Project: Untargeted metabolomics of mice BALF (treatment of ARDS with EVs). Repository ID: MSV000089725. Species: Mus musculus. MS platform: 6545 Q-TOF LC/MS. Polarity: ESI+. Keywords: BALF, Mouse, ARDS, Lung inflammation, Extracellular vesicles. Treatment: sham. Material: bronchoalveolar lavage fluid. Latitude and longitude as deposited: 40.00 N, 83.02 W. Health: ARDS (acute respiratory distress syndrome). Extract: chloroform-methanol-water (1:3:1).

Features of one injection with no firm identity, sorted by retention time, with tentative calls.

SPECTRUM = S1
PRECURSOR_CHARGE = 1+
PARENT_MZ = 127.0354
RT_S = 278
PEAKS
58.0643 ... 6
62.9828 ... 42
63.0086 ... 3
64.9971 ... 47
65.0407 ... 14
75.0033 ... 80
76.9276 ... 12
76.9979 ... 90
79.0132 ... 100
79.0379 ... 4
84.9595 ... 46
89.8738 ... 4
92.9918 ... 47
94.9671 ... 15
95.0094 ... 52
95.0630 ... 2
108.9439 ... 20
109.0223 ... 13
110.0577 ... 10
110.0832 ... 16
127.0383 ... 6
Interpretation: Likely magnesium adduct ion: MgC3H7N2O2+. Estimated probability 0.71.

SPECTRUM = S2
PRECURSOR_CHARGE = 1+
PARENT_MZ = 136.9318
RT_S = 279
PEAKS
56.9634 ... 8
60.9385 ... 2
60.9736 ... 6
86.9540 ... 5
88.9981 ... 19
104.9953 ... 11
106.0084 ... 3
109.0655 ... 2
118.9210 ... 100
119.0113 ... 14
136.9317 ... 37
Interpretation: Likely inorganic or metal-containing ion. Estimated probability 0.80.

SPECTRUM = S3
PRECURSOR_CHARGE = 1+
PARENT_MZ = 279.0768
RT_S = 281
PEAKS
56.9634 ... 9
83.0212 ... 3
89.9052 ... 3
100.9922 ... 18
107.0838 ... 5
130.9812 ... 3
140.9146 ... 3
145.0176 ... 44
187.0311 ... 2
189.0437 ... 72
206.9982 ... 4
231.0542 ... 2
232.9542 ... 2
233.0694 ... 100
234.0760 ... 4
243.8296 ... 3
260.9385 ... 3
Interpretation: Likely metal adduct ion. Estimated probability 0.82.

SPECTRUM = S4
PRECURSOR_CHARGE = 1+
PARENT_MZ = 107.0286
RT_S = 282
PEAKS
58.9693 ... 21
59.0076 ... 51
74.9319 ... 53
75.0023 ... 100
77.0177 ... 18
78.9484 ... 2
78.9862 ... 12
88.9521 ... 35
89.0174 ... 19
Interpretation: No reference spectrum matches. No formula scored well. Precursor loses H2O to 89.0174, CH2O to 77.0177, CH4O to 75.0023.

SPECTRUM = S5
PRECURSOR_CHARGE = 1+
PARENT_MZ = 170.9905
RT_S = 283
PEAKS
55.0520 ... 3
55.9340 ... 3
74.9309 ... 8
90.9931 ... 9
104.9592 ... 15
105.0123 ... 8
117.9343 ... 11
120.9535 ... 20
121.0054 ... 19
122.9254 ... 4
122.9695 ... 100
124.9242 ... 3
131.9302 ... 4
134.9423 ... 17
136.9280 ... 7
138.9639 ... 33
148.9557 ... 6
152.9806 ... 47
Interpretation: Likely inorganic or metal-containing ion. Estimated probability 0.80.

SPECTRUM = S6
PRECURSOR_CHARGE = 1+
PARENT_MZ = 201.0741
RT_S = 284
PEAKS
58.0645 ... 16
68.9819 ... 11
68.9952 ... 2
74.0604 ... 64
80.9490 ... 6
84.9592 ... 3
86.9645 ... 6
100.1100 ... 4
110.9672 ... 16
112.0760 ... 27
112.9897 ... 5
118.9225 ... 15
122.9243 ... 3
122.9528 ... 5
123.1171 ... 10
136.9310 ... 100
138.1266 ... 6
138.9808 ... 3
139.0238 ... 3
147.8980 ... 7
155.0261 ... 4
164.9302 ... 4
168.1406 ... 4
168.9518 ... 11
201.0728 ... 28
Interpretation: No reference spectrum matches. No formula scored well.

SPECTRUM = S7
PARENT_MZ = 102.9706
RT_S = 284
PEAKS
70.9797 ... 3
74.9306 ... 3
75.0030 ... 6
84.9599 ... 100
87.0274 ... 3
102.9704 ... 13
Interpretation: Likely inorganic or metal-containing ion. Estimated probability 0.80.

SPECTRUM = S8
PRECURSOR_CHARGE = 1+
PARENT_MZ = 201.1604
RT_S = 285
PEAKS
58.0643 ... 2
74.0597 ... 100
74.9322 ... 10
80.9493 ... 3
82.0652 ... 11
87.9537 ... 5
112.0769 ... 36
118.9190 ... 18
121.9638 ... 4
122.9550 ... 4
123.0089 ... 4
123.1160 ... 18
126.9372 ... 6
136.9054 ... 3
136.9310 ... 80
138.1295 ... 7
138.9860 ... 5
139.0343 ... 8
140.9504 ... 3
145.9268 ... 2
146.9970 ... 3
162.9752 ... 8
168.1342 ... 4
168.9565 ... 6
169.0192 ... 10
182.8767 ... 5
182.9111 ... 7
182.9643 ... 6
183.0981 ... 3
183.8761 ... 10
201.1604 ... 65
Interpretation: Ion C10H21N2O2+, likely [M+H]+ of C10H20N2O2; structure open. Estimated probability 0.78.
Annotated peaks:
  74.0597 = C3H8NO+
  82.0652 = C5H8N+
  112.0769 = C6H10NO+ loss of C4H11NO
  123.1160 = C9H15+ loss of CH6N2O2
  201.1604 = C10H21N2O2+ precursor
Possible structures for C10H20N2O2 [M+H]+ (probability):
  N-(1-hydroxy-2,2,6,6-tetramethylpiperidin-4-yl)formamide, CC1(C)CC(NC=O)CC(C)(C)N1O: 0.52
  1-hydroxy-2,2,6,6-tetramethylpiperidine-4-carboxamide, CC1(C)CC(C(N)=O)CC(C)(C)N1O: 0.06
  1-hydroxy-2,2,3,6,6-pentamethyl-4-nitrosopiperidine, CC1C(N=O)CC(C)(C)N(O)C1(C)C: 0.04
  none of these: 0.38

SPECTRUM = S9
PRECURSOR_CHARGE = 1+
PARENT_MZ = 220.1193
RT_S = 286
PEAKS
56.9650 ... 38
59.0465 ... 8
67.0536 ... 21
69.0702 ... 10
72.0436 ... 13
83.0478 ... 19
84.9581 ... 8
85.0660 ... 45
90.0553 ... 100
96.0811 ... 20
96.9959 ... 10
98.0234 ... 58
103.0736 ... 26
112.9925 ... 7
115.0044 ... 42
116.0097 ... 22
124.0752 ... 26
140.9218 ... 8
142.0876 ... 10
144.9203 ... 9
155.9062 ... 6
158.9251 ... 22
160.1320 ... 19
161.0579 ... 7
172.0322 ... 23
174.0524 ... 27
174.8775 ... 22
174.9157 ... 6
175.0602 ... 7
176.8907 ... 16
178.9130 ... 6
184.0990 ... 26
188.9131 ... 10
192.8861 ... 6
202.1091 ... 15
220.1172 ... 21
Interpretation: Tentatively pantothenic acid, CC(C)(CO)C(O)C(=O)NCCC(=O)O (C9H17NO5, [M+H]+). Estimated probability 0.58.
Annotated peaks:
  67.0536 = C5H7+
  69.0702 = C5H9+
  72.0436 = C3H6NO+
  85.0660 = C5H9O+
  90.0553 = C3H8NO2+
  96.0811 = C6H10N+
  98.0234 = C4H4NO2+
  124.0752 = C7H10NO+ loss of C2H8O4
  175.0602 = C7H11O5+ loss of C2H7N
  220.1172 = C9H18NO5+ precursor
Possible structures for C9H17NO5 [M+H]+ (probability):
  pantothenic acid, CC(C)(CO)C(O)C(=O)NCCC(=O)O: 0.58
  COC(=O)CNC(=O)C(O)C(C)(C)CO: 0.03
  none of these: 0.39

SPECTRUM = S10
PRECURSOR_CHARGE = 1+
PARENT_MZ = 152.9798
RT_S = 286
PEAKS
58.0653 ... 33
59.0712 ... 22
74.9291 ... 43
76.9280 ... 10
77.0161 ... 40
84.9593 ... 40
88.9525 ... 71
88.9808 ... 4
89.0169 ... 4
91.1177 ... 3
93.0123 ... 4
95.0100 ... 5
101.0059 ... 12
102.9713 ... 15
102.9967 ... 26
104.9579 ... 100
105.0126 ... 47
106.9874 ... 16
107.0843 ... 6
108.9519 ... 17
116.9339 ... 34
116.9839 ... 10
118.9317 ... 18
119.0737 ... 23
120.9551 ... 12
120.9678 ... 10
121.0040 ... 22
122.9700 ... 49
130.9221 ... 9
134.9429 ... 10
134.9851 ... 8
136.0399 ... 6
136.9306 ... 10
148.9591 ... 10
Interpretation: Likely inorganic or metal-containing ion. A better scan would help confirm this. Estimated probability 0.78.

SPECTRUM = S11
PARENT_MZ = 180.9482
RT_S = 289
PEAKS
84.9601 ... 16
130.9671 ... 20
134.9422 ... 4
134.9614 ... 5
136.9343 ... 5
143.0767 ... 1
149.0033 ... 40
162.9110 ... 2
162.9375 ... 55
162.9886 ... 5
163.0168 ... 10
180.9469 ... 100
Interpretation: Likely inorganic or metal-containing ion. Estimated probability 0.80.

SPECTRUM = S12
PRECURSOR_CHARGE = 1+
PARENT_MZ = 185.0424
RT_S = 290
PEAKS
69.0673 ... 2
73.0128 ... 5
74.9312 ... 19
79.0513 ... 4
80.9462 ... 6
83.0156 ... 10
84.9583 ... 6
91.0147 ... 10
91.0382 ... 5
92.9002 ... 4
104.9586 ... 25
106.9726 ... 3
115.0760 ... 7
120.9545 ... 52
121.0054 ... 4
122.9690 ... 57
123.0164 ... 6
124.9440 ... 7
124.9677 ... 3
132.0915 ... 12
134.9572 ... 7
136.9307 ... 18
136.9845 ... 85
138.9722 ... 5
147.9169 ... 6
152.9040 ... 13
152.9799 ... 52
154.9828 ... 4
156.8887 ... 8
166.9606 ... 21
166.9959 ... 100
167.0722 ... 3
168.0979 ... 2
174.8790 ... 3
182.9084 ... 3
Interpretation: Best ion formula, uncertain: C6H10NaO5+. Some main peaks are unassigned, so the spectrum may be mixed.

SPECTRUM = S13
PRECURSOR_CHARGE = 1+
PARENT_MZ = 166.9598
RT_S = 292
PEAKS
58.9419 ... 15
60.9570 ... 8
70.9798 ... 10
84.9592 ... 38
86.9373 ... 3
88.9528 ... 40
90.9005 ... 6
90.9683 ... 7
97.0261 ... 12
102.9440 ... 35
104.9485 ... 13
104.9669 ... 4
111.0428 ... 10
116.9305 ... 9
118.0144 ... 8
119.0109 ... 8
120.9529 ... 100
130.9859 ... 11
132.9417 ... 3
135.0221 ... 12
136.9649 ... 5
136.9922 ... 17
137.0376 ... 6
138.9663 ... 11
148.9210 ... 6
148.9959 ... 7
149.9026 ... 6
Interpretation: Likely inorganic or metal-containing ion. A better scan would help confirm this. Estimated probability 0.64.

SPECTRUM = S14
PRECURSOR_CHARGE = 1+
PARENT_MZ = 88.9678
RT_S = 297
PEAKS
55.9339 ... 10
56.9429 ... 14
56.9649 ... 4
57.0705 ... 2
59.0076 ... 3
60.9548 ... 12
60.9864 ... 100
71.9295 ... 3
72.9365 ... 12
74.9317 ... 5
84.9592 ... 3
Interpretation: Likely inorganic or metal-containing ion. Estimated probability 0.80.

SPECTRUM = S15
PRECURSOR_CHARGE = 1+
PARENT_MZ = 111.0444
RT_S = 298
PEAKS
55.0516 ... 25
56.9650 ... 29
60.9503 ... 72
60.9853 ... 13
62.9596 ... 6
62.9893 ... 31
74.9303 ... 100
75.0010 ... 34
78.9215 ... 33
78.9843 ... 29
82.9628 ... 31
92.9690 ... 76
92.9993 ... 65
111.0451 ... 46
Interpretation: Best ion formula, uncertain: C6H7O2+. Some main peaks are unassigned, so the spectrum may be mixed.

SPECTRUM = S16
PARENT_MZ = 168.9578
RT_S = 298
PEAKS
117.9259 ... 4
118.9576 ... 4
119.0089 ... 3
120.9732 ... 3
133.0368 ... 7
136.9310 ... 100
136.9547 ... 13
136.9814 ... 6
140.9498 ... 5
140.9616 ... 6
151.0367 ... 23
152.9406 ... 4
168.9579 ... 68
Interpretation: Likely inorganic or metal-containing ion. A better scan would help confirm this. Estimated probability 0.78.
